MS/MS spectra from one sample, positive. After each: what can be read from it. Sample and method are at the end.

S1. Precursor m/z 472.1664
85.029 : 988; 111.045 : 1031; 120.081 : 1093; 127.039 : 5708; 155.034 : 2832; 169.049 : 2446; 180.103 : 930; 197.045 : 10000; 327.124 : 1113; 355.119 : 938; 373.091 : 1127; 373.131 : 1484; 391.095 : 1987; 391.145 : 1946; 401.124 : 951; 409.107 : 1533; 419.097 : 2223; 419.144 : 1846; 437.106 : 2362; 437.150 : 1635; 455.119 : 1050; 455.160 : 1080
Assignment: Ion C17H30NO14+, likely [M+NH4]+ of C17H26O14; structure open. A better scan would help confirm this. RT = 2.9 min.
Peaks: 85.029: C4H5O2+; 111.045: C6H7O2+; 127.039: C6H7O3+; 155.034: C7H7O4+; 169.049: C8H9O4+; 180.103: C10H14NO2+; 197.045: C9H9O5+; 391.145: C13H27O13+ (loss of C4H3NO); 419.144: C17H25NO11+•

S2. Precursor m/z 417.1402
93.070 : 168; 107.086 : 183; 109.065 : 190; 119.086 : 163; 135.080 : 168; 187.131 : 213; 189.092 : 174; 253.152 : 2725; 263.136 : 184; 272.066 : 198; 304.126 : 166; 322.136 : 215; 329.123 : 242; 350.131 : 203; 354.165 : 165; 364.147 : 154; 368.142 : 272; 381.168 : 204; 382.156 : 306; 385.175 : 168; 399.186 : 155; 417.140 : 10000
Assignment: Small ions: 119.086 C9H11+, 109.065 C7H9O+, 107.086 C8H11+, 93.070 C7H9+. RT = 6.1 min

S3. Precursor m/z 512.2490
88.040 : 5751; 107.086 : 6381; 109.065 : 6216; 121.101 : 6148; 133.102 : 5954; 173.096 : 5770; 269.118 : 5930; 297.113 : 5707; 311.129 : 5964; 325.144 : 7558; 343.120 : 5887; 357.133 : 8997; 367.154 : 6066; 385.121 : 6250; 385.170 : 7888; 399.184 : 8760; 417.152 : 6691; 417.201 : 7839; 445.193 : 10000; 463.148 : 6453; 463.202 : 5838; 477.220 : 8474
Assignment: Ion formula probably C25H38NO10+. RT = 7.5 min

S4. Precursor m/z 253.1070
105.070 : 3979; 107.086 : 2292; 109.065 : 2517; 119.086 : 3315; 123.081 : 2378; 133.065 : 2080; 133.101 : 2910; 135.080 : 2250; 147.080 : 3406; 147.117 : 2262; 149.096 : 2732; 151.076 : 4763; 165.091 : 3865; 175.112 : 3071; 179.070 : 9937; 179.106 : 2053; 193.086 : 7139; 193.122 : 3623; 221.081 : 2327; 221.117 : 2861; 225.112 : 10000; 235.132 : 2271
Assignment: Composition C13H17O5+; not identified further. RT = 8.1 min.
Peaks: 105.070: C8H9+ (loss of C5H8O5); 107.086: C8H11+ (loss of C5H6O5); 109.065: C7H9O+ (loss of C6H8O4); 119.086: C9H11+ (loss of C4H6O5); 123.081: C8H11O+ (loss of C5H6O4); 133.065: C9H9O+ (loss of C4H8O4); 133.101: C10H13+ (loss of C3H4O5); 135.080: C9H11O+ (loss of C4H6O4); 147.080: C10H11O+ (loss of C3H6O4); 147.117: C11H15+ (loss of C2H2O5); 149.096: C10H13O+ (loss of C3H4O4); 151.076: C9H11O2+ (loss of C4H6O3); 165.091: C10H13O2+ (loss of C3H4O3); 175.112: C12H15O+ (loss of CH2O4); 179.070: C10H11O3+ (loss of C3H6O2); 193.086: C11H13O3+ (loss of C2H4O2); 221.081: C12H13O4+ (loss of CH4O)

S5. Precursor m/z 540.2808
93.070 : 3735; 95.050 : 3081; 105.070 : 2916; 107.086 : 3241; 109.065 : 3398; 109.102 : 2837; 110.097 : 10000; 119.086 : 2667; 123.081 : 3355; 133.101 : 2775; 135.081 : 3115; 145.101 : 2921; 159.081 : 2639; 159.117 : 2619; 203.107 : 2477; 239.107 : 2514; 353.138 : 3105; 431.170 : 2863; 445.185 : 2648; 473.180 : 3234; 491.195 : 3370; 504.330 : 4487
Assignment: Ion formula probably C27H42NO10+. RT = 8.8 min.
Peaks: 93.070: C7H9+; 95.050: C6H7O+; 105.070: C8H9+; 107.086: C8H11+; 109.065: C7H9O+; 109.102: C8H13+; 119.086: C9H11+; 123.081: C8H11O+; 133.101: C10H13+; 135.081: C9H11O+; 145.101: C11H13+; 159.081: C11H11O+; 159.117: C12H15+; 203.107: C13H15O2+; 239.107: C16H15O2+

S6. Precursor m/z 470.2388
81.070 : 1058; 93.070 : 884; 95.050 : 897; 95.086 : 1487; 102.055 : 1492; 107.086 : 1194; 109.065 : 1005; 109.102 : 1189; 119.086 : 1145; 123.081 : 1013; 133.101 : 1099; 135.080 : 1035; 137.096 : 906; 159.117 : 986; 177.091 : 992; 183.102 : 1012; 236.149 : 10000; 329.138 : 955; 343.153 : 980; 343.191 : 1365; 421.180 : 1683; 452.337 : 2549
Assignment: Composition C23H36NO9+; not identified further. A better scan would help confirm this. RT = 9.8 min.
Peaks: 81.070: C6H9+; 93.070: C7H9+; 95.050: C6H7O+; 95.086: C7H11+; 107.086: C8H11+; 109.065: C7H9O+; 109.102: C8H13+; 119.086: C9H11+; 123.081: C8H11O+; 133.101: C10H13+; 135.080: C9H11O+; 137.096: C9H13O+; 159.117: C12H15+; 177.091: C11H13O2+; 183.102: C10H15O3+; 236.149: C10H22NO5+; 343.191: C21H27O4+ (loss of C2H9NO5)

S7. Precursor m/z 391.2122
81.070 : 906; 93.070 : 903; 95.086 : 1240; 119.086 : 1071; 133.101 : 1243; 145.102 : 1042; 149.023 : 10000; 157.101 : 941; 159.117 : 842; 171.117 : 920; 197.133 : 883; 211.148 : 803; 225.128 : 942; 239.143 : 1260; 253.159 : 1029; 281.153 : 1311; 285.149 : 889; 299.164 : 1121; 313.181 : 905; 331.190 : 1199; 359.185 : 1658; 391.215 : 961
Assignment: Ion C22H31O6+, likely [M+H]+ of C22H30O6; structure open. RT = 10.2 min.
Peaks: 81.070: C6H9+; 93.070: C7H9+; 95.086: C7H11+; 119.086: C9H11+; 133.101: C10H13+; 145.102: C11H13+; 149.023: C8H5O3+; 157.101: C12H13+; 159.117: C12H15+; 171.117: C13H15+; 197.133: C15H17+ (loss of C7H14O6); 211.148: C16H19+ (loss of C6H12O6); 225.128: C16H17O+ (loss of C6H14O5); 239.143: C17H19O+ (loss of C5H12O5); 253.159: C18H21O+ (loss of C4H10O5); 281.153: C19H21O2+ (loss of C3H10O4); 285.149: C18H21O3+ (loss of C4H10O3); 299.164: C19H23O3+ (loss of C3H8O3); 313.181: C20H25O3+ (loss of C2H6O3); 331.190: C20H27O4+ (loss of C2H4O2); 359.185: C21H27O5+ (loss of CH4O); 391.215: C22H31O6+ precursor

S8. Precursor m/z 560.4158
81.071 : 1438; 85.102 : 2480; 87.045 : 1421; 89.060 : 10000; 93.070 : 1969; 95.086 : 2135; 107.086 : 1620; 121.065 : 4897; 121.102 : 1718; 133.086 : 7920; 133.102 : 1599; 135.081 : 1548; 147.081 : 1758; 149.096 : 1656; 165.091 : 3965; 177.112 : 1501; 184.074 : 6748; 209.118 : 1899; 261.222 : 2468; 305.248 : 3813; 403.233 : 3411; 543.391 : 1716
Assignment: Neutral losses: NH3 to 543.391. Small ions: 135.081 C9H11O+, 133.102 C10H13+, 121.102 C9H13+, 121.065 C8H9O+, 107.086 C8H11+, 95.086 C7H11+, 93.070 C7H9+, 89.060 C4H9O2+, 87.045 C4H7O2+, 85.102 C6H13+, 81.071 C6H9+. RT = 10.8 min

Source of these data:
Source given for the study: environmental samples
Mass spectrometer: Q Exactive
Study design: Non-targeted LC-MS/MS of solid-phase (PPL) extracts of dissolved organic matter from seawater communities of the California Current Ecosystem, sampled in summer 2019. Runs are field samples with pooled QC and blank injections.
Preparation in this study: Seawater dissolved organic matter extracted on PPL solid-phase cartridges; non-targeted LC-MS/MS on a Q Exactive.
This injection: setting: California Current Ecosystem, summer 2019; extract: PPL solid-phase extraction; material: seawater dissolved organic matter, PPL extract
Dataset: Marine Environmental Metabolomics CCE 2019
